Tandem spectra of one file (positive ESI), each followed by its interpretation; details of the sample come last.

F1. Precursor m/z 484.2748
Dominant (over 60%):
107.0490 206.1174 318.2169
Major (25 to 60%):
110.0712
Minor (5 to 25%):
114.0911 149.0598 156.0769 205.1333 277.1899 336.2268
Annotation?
Low-mass fragments fit 156.0769 C6H10N3O2+, 114.0911 C6H12NO+, 110.0712 C5H8N3+, 107.0490 C7H7O+. Commonly read as 110.0712 (histidine immonium), though other structures fit. Formula: undetermined. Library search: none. Retention time: 272 s.

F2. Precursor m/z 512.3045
Dominant (over 60%):
124.0426 [C3H10NO2S+] 335.2360 [C24H31O+]
Major (25 to 60%):
206.0838 [C8H16NO3S+] 458.2720 [C27H40NO3S+ (loss of 3 H2O)]
Minor (5 to 25%):
55.0544 [C4H7+] 70.0651 [C4H8N+] 86.0962 [C5H12N+] 199.1479 [C15H19+] 209.1319 [C16H17+] 476.2838 [C27H42NO4S+ (loss of 2 H2O)]
Identity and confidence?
Best ion formula, uncertain: C27H46NO6S+. Likely class: Steroids and steroid derivatives. Retention time: 276 s.
Structure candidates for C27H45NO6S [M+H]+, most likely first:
  CC(CCC(=O)NCCS(C)(=O)=O)C1CCC2C3C(=O)CC4CC(O)CCC4(C)C3CC(O)C12C (in silico) (0.21)
  other (0.79)

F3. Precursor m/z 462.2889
Dominant (over 60%):
150.0582 [C5H12NO2S+]
Major (25 to 60%):
56.0497 [C3H6N+] 104.0527 [C4H10NS+] 133.0316 [C5H9O2S+]
Minor (5 to 25%):
55.0544 [C4H7+] 61.0107 [C2H5S+] 81.0697 [C6H9+] 102.0548 [C4H8NO2+] 126.0218 [C2H8NO3S+] 337.2520
Which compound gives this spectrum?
Best ion formula, uncertain: C23H44NO6S+. Retention time: 279 s.

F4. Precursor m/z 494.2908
Dominant (over 60%):
108.0477 [C3H10NOS+] 430.2943 [C26H40NO4+ (loss of CH4OS)] 494.2930 [C27H44NO5S+ (precursor)]
Major (25 to 60%):
412.2838 [C26H38NO3+ (loss of CH6O2S)] 476.2840 [C27H42NO4S+ (loss of H2O)]
Minor (5 to 25%):
98.0599 [C5H8NO+] 119.0853 [C9H11+] 124.0426 [C3H10NO2S+] 159.1163 [C12H15+] 458.2722 [C27H40NO3S+ (loss of 2 H2O)]
Annotation?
C27H44NO5S+; most likely C27H43NO5S as [M+H]+. No structure assigned. Retention time: 304 s.
Structure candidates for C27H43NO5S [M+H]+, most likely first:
  CC(CCC(=O)NCCS(C)=O)C1CCC2C3C(=O)CC4CC(O)CCC4(C)C3CC(=O)C12C (in silico) (0.19)
  other (0.81)

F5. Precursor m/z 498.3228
Dominant (over 60%):
108.0477 [C3H10NOS+]
Major (25 to 60%):
75.0261 [C3H7S+] 98.0600 [C5H8NO+] 337.2520 [C24H33O+] 398.3029 415.3006 416.3130 434.3243 [C26H44NO4+ (loss of CH4OS)] 462.3101 480.3047
Which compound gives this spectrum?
C27H48NO5S+; most likely C27H47NO5S as [M+H]+. No structure assigned. Likely class: Steroids and steroid derivatives. A better scan would help confirm this. Retention time: 306 s.
Structure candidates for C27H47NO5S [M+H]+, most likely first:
  CSCCNC(=O)CCC(C)C1CCC2C3C(O)C(O)C4CC(O)CCC4(C)C3CC(O)C12C (in silico) (0.11)
  CSCCNC(=O)CCC(C)C1CCC2C3C(O)CC4(O)CC(O)CCC4(C)C3CC(O)C12C (in silico) (0.04)
  other (0.85)

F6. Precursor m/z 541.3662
Dominant (over 60%):
496.3080 [C27H46NO5S+ (loss of C2H7N)]
Major (25 to 60%):
108.0477 [C3H10NOS+] 414.2997 [C26H40NO3+] 432.3095 [C26H42NO4+] 478.2961 [C27H44NO4S+ (loss of C2H9NO)]
Minor (5 to 25%):
95.0855 [C7H11+] 98.0599 [C5H8NO+] 317.2260 [C16H33N2O2S+] 353.2468 [C16H37N2O4S+] 396.2897 [C26H38NO2+]
Which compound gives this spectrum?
Best ion formula, uncertain: C29H53N2O5S+. This ion alone may not settle the call. Retention time: 307 s.

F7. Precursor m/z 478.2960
Dominant (over 60%):
104.1069 [C5H14NO+] 124.0426 [C3H10NO2S+]
Major (25 to 60%):
337.2518 [C24H33O+] 460.2872 [C27H42NO3S+ (loss of H2O)] 478.2991 [C27H44NO4S+ (precursor)]
Minor (5 to 25%):
81.0698 [C6H9+] 86.0963 [C5H12N+] 105.0697 [C8H9+] 159.1165 [C12H15+] 184.0731 [C9H12O4+•]
Identity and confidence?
Best ion formula, uncertain: C27H44NO4S+. A better scan would help confirm this. Retention time: 310 s.

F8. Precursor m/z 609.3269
Dominant (over 60%):
180.1017 [C10H14NO2+]
Major (25 to 60%):
124.0756 [C7H10NO+] 303.1695 [C17H23N2O3+]
Minor (5 to 25%):
120.0806 [C8H10N+] 138.0912 [C8H12NO+] 164.0705 [C9H10NO2+] 484.2422 [C26H34N3O6+]
Trace (up to 5%):
136.0752 [C8H10NO+]
Annotation?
C33H45N4O7+; most likely C33H44N4O7 as [M+H]+. No structure assigned. Retention time: 311 s.
Structure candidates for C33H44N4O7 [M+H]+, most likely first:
  CCC1=C(C)C(Cc2[nH]c(Cc3[nH]c(CC4NC(=O)C(C)=C4CCO)c(C)c3CCC(=O)O)c(CCC(=O)O)c2C)NC1=O (0.30)
  CC=C1C(=O)NC(Cc2[nH]c(Cc3[nH]c(=CC4NC(=O)C(C)C4CC)c(=CO)c3CCC(=O)O)c(CCC(=O)O)c2C)C1C (0.04)
  CCC1C(=O)NC(Cc2[nH]c(Cc3[nH]c(C=C4NC(=O)C(C)C4CC)c(C)c3CCC(=O)O)c(CCC(=O)O)c2C)C1=CO (0.04)
  other (0.62)

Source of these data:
Species: Mus musculus
MS platform: Q Exactive
Material: feces
Extract: 70% methanol
Genotype: Baat knockout
Dataset: BAAT knockout mouse metabolome
Tags: Mouse, bile acid, BAAT
